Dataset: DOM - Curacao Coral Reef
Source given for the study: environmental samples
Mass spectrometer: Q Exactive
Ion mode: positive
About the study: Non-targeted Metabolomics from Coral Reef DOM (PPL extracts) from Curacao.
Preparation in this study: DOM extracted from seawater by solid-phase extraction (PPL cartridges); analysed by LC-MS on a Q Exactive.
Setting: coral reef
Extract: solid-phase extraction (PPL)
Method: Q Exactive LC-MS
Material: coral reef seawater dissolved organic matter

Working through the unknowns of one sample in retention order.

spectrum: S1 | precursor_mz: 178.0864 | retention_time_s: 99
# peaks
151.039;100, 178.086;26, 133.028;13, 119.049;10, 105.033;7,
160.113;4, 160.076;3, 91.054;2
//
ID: Best ion formula, uncertain: C10H12NO2+. Much of the strong signal is not assigned to this ion.

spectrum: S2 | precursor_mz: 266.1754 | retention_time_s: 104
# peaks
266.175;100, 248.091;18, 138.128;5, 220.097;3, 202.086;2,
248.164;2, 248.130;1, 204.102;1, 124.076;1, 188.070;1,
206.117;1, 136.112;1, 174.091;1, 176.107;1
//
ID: Ion formula C15H24NO3+; adduct and structure open. A better scan would help confirm this.

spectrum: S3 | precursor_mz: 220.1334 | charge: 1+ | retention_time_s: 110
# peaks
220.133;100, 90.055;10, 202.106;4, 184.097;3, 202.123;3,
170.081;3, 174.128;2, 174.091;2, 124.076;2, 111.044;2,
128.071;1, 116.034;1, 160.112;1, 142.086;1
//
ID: Likely formula C13H17NO2 ([M+H]+, ion C13H18NO2+). (p = 0.78).
Fragment ions: 90.055: C3H8NO2+; 111.044: C6H7O2+; 124.076: C7H10NO+ loss of C6H8O; 128.071: C6H10NO2+ loss of C7H8; 142.086: C7H12NO2+ loss of C6H6; 160.112: C11H14N+ loss of C2H4O2; 174.091: C11H12NO+ loss of C2H6O; 174.128: C12H16N+ loss of CH2O2; 202.123: C13H16NO+ loss of H2O; 220.133: precursor

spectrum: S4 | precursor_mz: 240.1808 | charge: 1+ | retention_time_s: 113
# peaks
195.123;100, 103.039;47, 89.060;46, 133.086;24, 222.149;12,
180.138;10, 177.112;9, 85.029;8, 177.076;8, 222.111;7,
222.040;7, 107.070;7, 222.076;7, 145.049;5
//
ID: Likely formula C10H22O5 ([M+NH4]+, ion C10H26NO5+). Likely class: Organooxygen compounds. (p = 0.90).
Ranked candidates for C10H22O5 [M+NH4]+: 3,6,9,12-Tetraoxatetradecan-1-ol, CCOCCOCCOCCOCCO 43%; not listed 57%
Fragment ions: 85.029: C4H5O2+; 89.060: C4H9O2+; 103.039: C4H7O3+; 107.070: C4H11O3+; 177.112: C8H17O4+ loss of C2H9NO; 195.123: C8H19O5+ loss of C2H7N

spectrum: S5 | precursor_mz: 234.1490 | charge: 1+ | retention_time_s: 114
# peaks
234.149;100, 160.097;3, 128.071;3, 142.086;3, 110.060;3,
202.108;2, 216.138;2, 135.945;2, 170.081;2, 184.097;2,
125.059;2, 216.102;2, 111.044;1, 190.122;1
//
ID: Ion formula C14H20NO2+; adduct and structure open. (p = 0.97).
Fragment ions: 110.060: C6H8NO+; 111.044: C6H7O2+; 125.059: C7H9O2+; 128.071: C6H10NO2+; 142.086: C7H12NO2+ loss of C7H8; 190.122: C12H16NO+ loss of C2H4O; 216.138: C14H18NO+ loss of H2O; 234.149: precursor

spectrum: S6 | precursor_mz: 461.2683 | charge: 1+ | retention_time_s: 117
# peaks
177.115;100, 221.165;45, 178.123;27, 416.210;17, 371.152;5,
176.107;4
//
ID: Losses from the precursor: C2H7N to 416.210. Candidate ion formulas, none certain: C22H41N2O6S+ (score 0.38, explains 93%).

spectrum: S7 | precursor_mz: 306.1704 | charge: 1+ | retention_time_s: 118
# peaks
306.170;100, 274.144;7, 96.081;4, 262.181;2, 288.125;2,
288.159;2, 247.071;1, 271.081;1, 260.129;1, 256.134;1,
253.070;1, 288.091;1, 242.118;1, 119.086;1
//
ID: Likely formula C17H23NO4 ([M+H]+, ion C17H24NO4+). (p = 0.83).
Fragment ions: 96.081: C6H10N+; 119.086: C9H11+; 242.118: C15H16NO2+ loss of C2H8O2; 256.134: C16H18NO2+ loss of CH6O2; 262.181: C16H24NO2+ loss of CO2; 274.144: C16H20NO3+ loss of CH4O; 288.159: C17H22NO3+ loss of H2O; 306.170: precursor

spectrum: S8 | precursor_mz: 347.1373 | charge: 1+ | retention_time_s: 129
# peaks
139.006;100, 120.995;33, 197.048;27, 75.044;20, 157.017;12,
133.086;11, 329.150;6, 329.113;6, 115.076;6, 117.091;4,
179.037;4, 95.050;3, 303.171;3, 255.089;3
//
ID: Fragments with one fitting formula: 133.086 C6H13O3+, 115.076 C6H11O2+, 75.044 C3H7O2+. Candidate ion formulas, none certain: C14H24N2O6P+ (score 0.27, explains 86%).

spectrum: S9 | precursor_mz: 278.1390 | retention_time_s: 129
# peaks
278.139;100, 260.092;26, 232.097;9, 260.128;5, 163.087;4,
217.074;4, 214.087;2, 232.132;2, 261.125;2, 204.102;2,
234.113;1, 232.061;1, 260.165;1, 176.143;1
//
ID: Ion formula C15H20NO4+; adduct and structure open.

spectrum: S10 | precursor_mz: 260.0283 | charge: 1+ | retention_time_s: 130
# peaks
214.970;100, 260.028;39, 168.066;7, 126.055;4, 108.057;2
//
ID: Losses from the precursor: C2H7N to 214.970.

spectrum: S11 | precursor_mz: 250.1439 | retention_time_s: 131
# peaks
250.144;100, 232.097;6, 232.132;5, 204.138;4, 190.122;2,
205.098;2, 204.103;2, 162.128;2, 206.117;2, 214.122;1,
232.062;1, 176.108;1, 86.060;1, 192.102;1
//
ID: Ion formula C14H20NO3+; adduct and structure open. (p = 1.00).
Fragment ions: 86.060: C4H8NO+; 162.128: C11H16N+ loss of C3H4O3; 176.108: C11H14NO+ loss of C3H6O2; 190.122: C12H16NO+ loss of C2H4O2; 192.102: C11H14NO2+ loss of C3H6O; 204.103: C12H14NO2+ loss of C2H6O; 204.138: C13H18NO+ loss of CH2O2; 206.117: C12H16NO2+ loss of C2H4O; 214.122: C14H16NO+ loss of 2 H2O; 232.132: C14H18NO2+ loss of H2O; 250.144: precursor

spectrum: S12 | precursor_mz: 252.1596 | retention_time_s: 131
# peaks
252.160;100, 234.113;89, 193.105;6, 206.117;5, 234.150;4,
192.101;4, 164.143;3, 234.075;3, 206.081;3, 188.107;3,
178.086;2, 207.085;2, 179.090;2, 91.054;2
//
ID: Ion formula C14H22NO3+; adduct and structure open. Another ion of the same compound would help confirm this.

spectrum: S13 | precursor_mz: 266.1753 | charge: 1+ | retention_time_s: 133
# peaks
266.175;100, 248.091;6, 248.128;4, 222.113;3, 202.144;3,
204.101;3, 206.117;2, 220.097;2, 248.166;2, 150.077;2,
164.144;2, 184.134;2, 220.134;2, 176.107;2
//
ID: Best ion formula, uncertain: C15H24NO3+.

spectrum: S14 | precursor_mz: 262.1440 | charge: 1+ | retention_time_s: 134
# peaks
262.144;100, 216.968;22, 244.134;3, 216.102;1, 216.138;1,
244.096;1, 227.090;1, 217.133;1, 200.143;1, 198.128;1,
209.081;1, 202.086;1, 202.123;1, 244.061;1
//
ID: Ion formula C15H20NO3+; adduct and structure open. A better scan would help confirm this.

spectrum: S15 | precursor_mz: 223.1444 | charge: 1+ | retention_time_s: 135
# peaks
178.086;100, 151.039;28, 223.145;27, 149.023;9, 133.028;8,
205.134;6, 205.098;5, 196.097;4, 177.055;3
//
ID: Best ion formula, uncertain: C12H19N2O2+. (p = 0.84).
Fragment ions: 178.086: C10H12NO2+ loss of C2H7N; 205.134: C12H17N2O+ loss of H2O; 223.145: precursor
